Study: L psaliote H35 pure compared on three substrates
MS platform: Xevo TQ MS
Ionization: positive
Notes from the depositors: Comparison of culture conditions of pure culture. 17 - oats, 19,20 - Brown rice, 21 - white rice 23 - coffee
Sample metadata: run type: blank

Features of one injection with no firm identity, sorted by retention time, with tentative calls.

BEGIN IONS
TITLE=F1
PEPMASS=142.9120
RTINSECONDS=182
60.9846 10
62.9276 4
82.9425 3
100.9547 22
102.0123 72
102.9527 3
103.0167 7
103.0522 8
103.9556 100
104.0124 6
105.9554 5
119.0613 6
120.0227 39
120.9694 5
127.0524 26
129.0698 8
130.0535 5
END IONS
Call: Likely inorganic or metal-containing ion.

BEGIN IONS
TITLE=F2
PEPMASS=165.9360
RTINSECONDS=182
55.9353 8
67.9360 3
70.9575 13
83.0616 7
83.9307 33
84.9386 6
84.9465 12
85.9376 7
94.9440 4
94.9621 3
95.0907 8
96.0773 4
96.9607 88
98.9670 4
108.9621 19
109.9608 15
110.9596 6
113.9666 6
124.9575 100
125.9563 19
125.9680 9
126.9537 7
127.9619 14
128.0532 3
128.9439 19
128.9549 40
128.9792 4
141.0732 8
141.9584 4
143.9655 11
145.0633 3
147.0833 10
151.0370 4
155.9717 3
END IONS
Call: Likely inorganic or metal-containing ion.

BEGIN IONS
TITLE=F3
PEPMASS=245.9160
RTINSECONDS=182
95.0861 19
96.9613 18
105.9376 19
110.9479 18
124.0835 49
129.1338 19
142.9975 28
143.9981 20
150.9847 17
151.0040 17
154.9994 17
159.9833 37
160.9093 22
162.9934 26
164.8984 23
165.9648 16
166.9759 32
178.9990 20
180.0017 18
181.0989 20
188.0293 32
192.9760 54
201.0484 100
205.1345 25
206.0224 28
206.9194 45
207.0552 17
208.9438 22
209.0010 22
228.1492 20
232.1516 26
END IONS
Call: Unassigned.

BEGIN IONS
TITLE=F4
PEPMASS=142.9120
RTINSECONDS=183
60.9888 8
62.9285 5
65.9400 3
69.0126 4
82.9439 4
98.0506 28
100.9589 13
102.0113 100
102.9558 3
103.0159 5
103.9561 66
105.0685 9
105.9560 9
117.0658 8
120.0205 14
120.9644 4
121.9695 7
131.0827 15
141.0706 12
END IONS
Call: Likely inorganic or metal-containing ion.

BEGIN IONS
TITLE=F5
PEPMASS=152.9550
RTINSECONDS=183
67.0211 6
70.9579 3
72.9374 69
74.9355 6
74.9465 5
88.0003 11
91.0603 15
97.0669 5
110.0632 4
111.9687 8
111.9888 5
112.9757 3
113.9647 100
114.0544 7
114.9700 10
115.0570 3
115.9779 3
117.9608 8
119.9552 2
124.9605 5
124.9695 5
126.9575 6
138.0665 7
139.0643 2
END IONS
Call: Likely inorganic or metal-containing ion.

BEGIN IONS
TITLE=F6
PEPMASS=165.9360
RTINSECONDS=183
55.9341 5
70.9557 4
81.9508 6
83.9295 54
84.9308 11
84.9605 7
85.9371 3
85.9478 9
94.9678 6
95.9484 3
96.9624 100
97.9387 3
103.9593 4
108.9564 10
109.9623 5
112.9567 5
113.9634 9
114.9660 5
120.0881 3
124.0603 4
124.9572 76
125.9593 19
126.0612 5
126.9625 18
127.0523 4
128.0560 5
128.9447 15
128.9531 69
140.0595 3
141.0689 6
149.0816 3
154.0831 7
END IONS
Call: Likely inorganic or metal-containing ion.

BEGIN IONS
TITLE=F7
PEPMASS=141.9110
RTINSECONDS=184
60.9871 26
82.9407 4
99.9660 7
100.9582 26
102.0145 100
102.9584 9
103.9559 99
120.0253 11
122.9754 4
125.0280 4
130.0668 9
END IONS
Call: Likely inorganic or metal-containing ion.

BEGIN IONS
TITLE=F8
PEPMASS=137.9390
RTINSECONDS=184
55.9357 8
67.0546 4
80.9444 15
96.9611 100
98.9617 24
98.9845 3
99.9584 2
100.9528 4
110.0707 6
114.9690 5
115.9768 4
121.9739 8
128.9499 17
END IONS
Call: Likely inorganic or metal-containing ion.

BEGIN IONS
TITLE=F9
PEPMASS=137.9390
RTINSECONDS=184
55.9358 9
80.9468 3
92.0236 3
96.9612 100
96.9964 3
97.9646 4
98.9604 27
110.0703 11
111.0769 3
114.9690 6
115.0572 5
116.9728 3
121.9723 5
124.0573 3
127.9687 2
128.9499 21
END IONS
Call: Likely inorganic or metal-containing ion.

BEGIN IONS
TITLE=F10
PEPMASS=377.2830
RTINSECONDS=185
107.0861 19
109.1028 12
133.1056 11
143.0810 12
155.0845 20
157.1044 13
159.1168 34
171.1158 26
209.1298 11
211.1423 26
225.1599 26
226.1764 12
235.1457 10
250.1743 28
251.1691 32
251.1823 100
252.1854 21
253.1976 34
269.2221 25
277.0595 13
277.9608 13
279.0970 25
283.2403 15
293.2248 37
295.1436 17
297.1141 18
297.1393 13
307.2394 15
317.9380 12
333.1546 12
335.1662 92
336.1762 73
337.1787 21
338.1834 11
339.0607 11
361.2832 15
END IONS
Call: Unknown.

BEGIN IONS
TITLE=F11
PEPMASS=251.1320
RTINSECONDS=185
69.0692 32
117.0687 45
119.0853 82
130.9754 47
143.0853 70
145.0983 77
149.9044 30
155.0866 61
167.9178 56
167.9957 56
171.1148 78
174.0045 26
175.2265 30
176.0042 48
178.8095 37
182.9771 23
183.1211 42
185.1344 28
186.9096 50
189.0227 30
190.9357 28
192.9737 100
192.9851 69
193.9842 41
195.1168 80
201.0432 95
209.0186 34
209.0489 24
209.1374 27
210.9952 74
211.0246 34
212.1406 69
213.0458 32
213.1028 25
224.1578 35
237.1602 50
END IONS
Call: Not annotated.

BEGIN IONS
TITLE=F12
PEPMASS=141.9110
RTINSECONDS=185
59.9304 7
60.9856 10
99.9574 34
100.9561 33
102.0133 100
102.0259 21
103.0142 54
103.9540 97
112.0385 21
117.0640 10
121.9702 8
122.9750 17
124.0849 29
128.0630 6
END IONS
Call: Likely inorganic or metal-containing ion.

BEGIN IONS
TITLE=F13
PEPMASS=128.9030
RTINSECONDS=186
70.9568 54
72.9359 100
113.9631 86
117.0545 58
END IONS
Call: Likely inorganic or metal-containing ion.

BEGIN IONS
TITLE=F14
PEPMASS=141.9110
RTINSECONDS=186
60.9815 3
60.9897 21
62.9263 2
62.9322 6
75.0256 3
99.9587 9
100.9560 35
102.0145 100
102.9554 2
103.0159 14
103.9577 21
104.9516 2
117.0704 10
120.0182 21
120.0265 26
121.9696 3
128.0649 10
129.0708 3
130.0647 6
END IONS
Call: Likely inorganic or metal-containing ion.

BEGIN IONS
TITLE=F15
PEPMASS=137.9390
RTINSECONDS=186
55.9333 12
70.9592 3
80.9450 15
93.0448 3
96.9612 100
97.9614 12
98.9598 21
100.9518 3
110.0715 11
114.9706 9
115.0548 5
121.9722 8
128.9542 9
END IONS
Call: Likely inorganic or metal-containing ion.

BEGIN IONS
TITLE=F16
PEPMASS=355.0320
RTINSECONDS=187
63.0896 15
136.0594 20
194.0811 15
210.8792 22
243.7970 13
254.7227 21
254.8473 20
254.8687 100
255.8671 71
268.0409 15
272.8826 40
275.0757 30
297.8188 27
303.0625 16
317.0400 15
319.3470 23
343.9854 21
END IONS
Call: Likely inorganic or metal-containing ion.
